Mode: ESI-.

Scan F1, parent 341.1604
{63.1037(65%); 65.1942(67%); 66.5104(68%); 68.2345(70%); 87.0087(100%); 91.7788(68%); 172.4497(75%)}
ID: Best ion formula, uncertain: C17H25O7-. This scan alone may not settle the call. Some main peaks are unassigned, so the spectrum may be mixed. The spectrum may be mixed. Retention time: 1699 s. Collision energy 30.

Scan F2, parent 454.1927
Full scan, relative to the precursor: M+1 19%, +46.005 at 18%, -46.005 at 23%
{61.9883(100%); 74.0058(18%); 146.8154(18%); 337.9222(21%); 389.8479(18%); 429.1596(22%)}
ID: Formula candidates: C18H32NO12- (score 0.21, explains 31%). Retention time: 1699 s. Collision energy 30.

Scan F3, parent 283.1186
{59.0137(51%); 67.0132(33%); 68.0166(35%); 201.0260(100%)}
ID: Best ion formula, uncertain: C14H19O6-. This scan alone may not settle the call. The spectrum may be mixed. Retention time: 1699 s. Collision energy 30.

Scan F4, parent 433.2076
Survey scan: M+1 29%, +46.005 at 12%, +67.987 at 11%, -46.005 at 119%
{59.0140(100%) (C2H3O2-); 61.3200(34%); 87.0084(52%) (C3H3O3-); 386.3062(32%); 406.6342(29%)}
ID: Ion formula C20H33O10-; adduct and structure open. (p = 0.91). Retention time: 1699 s. Collision energy 30.

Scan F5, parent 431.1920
{59.0140(100%) (C2H3O2-); 131.0786(22%); 143.0716(26%) (C7H11O3-); 240.9045(23%)}
ID: Best ion formula, uncertain: C20H31O10-. (p = 0.88) The spectrum may be mixed. Retention time: 1699 s. Collision energy 30.

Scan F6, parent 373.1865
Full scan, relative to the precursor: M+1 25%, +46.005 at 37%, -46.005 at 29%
{54.7070(19%); 59.0139(100%) (C2H3O2-); 175.4704(19%); 217.7453(20%); 373.1813(33%)}
ID: Ion formula C18H29O8-; adduct and structure open. This scan alone may not settle the call. (p = 0.95). Retention time: 1700 s. Collision energy 30.

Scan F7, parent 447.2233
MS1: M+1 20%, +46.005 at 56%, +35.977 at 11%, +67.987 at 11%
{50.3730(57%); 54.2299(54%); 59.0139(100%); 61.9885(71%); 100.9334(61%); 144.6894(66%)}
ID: Ion formula C21H35O10-; adduct and structure open. This scan alone may not settle the call. Some main peaks are unassigned, so the spectrum may be mixed. Retention time: 1700 s. Collision energy 30.

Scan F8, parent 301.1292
{59.0140(100%) (C2H3O2-); 87.8906(23%); 99.0455(29%) (C5H7O2-)}
ID: Best ion formula, uncertain: C14H21O7-. (p = 0.89) The spectrum may be mixed. Retention time: 1700 s. Collision energy 30.

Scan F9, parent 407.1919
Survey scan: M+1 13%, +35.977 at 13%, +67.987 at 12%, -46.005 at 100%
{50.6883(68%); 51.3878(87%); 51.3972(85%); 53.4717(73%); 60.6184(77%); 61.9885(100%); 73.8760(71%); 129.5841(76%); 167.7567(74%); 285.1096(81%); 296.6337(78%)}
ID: Best ion formula, uncertain: C18H31O10-. This scan alone may not settle the call. Some main peaks are unassigned, so the spectrum may be mixed. Retention time: 1700 s. Collision energy 30.

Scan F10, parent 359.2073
{59.0139(100%) (C2H3O2-); 79.2587(17%); 87.0090(19%) (C3H3O3-); 100.8645(15%); 189.2645(18%); 244.4306(17%)}
ID: Best ion formula, uncertain: C18H31O7-. (p = 0.89) The spectrum may be mixed. Retention time: 1701 s. Collision energy 30.

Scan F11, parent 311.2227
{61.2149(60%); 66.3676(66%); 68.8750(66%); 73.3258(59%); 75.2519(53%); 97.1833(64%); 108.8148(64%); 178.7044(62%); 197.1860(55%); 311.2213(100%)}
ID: Best ion formula, uncertain: C18H31O4-. This scan alone may not settle the call. Some main peaks are unassigned, so the spectrum may be mixed. The spectrum may be mixed. Retention time: 1701 s. Collision energy 30.

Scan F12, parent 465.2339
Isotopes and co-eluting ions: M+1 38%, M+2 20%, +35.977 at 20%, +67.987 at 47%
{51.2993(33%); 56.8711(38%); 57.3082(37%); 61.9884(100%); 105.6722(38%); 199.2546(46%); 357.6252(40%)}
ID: Best ion formula, uncertain: C21H37O11-. This ion alone may not settle the call. Some main peaks are unassigned, so the spectrum may be mixed. Retention time: 1701 s. Collision energy 30.

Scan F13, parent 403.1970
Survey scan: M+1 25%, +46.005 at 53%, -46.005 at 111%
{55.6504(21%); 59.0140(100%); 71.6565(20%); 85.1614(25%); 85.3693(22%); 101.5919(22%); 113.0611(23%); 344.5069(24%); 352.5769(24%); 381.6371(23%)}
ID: Best ion formula, uncertain: C19H31O9-. Some main peaks are unassigned, so the spectrum may be mixed. Retention time: 1701 s. Collision energy 30.

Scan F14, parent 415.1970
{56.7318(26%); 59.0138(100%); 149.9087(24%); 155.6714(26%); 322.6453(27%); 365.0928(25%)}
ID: Ion formula C20H31O9-; adduct and structure open. This scan alone may not settle the call. Some main peaks are unassigned, so the spectrum may be mixed. The spectrum may be mixed. Retention time: 1701 s. Collision energy 30.

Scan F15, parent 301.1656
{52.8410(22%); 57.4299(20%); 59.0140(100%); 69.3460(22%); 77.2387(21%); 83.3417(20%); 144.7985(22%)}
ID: Ion formula C15H25O6-; adduct and structure open. This scan alone may not settle the call. The spectrum may be mixed. Retention time: 1701 s. Collision energy 30.

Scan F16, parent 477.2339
{57.9880(33%); 59.0139(100%) (C2H3O2-); 97.0664(42%) (C6H9O-); 104.1032(28%); 113.0610(48%) (C6H9O2-); 144.9059(28%)}
ID: Best ion formula, uncertain: C22H37O11-. (p = 0.62) The spectrum may be mixed. Retention time: 1702 s. Collision energy 30.

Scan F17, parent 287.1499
{59.0138(100%) (C2H3O2-); 69.0950(13%); 75.0946(13%); 87.0090(15%) (C3H3O3-); 97.0654(13%) (C6H9O-); 99.0451(19%) (C5H7O2-); 101.0699(14%); 227.9764(15%)}
ID: Best ion formula, uncertain: C14H23O6-. (p = 0.62) The spectrum may be mixed. Retention time: 1702 s. Collision energy 30.

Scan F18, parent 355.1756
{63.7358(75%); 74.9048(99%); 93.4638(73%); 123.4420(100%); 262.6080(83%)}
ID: Best ion formula, uncertain: C18H27O7-. This scan alone may not settle the call. Some main peaks are unassigned, so the spectrum may be mixed. The spectrum may be mixed. Retention time: 1702 s. Collision energy 30.

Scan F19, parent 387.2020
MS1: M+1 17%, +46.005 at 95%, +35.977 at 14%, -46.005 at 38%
{59.0139(100%) (C2H3O2-); 87.0088(35%) (C3H3O3-); 141.0175(90%); 143.0720(30%) (C7H11O3-); 147.9337(32%); 317.2241(35%)}
ID: Best ion formula, uncertain: C19H31O8-. (p = 0.57). Retention time: 1702 s. Collision energy 30.

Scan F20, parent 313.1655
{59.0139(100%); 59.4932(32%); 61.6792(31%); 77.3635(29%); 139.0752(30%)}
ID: Ion formula C16H25O6-; adduct and structure open. The spectrum may be mixed. Retention time: 1702 s. Collision energy 30.

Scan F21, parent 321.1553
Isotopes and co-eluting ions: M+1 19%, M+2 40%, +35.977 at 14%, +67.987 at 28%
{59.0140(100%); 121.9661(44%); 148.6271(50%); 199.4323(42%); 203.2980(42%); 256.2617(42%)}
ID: Best ion formula, uncertain: C14H25O8-. Some main peaks are unassigned, so the spectrum may be mixed. Retention time: 1702 s. Collision energy 30.

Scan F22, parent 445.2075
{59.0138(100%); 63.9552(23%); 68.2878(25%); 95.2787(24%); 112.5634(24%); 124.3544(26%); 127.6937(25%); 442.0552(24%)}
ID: Best ion formula, uncertain: C21H33O10-. This ion alone may not settle the call. Some main peaks are unassigned, so the spectrum may be mixed. The spectrum may be mixed. Retention time: 1703 s. Collision energy 30.

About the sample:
Sample origin: Caenorhabditis elegans
Instrument: Thermo Orbitrap ID-X Tribrid
Study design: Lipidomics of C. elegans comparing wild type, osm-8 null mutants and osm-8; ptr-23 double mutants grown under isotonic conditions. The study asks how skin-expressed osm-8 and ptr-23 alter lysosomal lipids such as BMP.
Material: whole worms (day 1 adults)
Genotype: wild type
Time: day 1 adult
Medium: NGM plates with OP50, 51 mM NaCl
Method: negative mode lipidomics, C18
Title: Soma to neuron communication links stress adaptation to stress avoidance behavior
